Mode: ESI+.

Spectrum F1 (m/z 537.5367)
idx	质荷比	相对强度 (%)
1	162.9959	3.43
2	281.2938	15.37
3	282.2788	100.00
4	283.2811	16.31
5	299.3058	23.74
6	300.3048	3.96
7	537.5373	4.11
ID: Tentatively N-[2-(hexadecanoylamino)ethyl]hexadecanamide, CCCCCCCCCCCCCCCC(=O)NCCNC(=O)CCCCCCCCCCCCCCC or a related isomer (C34H68N2O2, [M+H]+). This scan alone may not settle the call. Eluted at 11.7 min.
Peak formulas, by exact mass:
- 537.5373 C34H69N2O2+ precursor
- 299.3058 C18H39N2O+
- 282.2788 C18H36NO+
Candidates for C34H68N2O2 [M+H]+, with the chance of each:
- 0.54 N-[2-(hexadecanoylamino)ethyl]hexadecanamide, CCCCCCCCCCCCCCCC(=O)NCCNC(=O)CCCCCCCCCCCCCCC
- 0.46 other

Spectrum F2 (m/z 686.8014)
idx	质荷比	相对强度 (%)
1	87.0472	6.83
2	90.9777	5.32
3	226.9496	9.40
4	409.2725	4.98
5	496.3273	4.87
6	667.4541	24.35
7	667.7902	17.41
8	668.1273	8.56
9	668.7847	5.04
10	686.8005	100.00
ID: Reads as inorganic or metal-containing ion. This scan alone may not settle the call. Eluted at 11.7 min.

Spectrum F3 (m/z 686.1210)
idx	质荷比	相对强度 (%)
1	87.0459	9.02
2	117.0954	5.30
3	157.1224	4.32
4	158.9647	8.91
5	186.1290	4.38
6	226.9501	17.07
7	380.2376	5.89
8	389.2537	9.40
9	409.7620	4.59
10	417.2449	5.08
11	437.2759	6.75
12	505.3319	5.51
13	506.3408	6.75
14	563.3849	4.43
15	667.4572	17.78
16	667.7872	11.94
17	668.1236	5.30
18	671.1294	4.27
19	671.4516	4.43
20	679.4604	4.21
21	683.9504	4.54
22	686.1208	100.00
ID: Reads as inorganic or metal-containing ion. This scan alone may not settle the call. Eluted at 11.8 min.

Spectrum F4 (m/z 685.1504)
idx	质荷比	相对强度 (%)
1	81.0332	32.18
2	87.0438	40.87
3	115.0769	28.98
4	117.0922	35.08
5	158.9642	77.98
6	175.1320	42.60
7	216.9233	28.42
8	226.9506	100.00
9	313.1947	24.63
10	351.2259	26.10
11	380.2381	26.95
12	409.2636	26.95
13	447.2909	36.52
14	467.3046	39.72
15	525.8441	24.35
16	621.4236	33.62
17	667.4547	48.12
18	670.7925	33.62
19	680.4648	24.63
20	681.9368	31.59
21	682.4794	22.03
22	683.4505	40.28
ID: By mass alone: 87.0438 C4H7O2+, 81.0332 C5H5O+. Eluted at 11.8 min.

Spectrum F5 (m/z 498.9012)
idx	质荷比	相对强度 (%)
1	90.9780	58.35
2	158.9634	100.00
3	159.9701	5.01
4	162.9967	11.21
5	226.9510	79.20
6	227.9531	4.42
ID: Reads as salt cluster ion (C7H3O10F6Na6+). Eluted at 11.8 min.

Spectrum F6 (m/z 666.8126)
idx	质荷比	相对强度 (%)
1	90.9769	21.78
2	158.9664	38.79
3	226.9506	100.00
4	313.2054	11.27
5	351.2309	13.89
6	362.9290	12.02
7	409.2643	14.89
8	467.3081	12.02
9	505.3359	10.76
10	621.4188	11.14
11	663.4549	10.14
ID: Reads as inorganic or metal-containing ion. Eluted at 11.9 min.

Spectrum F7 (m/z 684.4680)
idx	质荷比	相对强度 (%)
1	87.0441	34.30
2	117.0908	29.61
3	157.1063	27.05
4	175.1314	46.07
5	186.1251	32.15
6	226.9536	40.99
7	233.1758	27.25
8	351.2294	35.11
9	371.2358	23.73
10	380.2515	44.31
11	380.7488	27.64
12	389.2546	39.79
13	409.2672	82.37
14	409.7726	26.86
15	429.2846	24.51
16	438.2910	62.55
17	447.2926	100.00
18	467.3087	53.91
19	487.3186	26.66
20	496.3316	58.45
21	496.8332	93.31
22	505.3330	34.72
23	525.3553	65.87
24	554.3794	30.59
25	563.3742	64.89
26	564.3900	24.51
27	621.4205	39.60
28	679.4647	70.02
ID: By mass alone: 117.0908 C6H13O2+, 87.0441 C4H7O2+. Eluted at 11.9 min.

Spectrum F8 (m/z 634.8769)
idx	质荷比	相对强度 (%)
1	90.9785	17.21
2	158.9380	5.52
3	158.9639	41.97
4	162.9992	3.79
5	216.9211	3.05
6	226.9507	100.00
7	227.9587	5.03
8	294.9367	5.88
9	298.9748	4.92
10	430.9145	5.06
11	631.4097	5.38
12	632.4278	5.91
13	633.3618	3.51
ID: Reads as inorganic or metal-containing ion. Eluted at 11.9 min.

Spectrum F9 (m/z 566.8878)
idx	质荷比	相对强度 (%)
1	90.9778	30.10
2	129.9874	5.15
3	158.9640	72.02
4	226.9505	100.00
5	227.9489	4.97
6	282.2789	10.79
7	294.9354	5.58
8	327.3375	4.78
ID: Reads as inorganic or metal-containing ion. Eluted at 12.1 min.

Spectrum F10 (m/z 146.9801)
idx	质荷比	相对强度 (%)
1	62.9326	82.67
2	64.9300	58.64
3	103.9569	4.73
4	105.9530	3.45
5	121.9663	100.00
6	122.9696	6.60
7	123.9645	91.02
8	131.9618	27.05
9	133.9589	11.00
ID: Reads as inorganic or metal-containing ion. Eluted at 12.3 min.

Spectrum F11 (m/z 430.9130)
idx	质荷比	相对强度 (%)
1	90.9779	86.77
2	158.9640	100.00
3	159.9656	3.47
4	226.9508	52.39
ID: Reads as salt cluster ion (C6H6O12Na7+). Eluted at 12.3 min.

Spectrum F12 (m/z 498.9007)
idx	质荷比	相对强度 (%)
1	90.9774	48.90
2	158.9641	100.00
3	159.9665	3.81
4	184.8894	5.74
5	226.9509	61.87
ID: Reads as salt cluster ion (C7H3O10F6Na6+). Eluted at 12.3 min.

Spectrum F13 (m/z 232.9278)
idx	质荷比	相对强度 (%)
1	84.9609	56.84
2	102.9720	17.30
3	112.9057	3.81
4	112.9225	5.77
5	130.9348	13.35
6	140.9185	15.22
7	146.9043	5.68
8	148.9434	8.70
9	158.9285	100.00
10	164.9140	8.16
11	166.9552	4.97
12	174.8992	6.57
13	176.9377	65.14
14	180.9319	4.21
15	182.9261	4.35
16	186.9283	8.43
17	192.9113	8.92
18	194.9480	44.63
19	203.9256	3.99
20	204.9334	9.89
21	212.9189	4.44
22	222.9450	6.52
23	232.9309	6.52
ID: Reads as inorganic or metal-containing ion. Eluted at 12.4 min.

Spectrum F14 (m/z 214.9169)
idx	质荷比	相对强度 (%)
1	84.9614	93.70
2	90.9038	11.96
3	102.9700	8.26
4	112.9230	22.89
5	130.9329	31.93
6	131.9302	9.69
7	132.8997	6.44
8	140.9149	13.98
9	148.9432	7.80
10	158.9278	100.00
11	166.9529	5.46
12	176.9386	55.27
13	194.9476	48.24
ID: Reads as inorganic or metal-containing ion. Eluted at 12.4 min.

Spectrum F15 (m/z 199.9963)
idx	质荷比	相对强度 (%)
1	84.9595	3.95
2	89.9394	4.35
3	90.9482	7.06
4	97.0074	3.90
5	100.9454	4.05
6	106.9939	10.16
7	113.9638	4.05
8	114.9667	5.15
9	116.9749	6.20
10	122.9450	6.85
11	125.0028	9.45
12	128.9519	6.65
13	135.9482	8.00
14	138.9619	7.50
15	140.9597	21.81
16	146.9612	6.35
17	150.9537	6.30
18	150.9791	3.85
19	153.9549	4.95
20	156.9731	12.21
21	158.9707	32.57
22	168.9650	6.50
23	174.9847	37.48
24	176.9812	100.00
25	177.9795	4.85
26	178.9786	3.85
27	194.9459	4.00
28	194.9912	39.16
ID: Reads as inorganic or metal-containing ion. Eluted at 12.5 min.

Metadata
Source: Mus musculus
Acquired on: maXis
Preparation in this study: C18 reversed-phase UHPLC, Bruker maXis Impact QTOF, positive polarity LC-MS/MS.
This injection: method: C18 reversed-phase UHPLC, positive mode, maXis Impact
Data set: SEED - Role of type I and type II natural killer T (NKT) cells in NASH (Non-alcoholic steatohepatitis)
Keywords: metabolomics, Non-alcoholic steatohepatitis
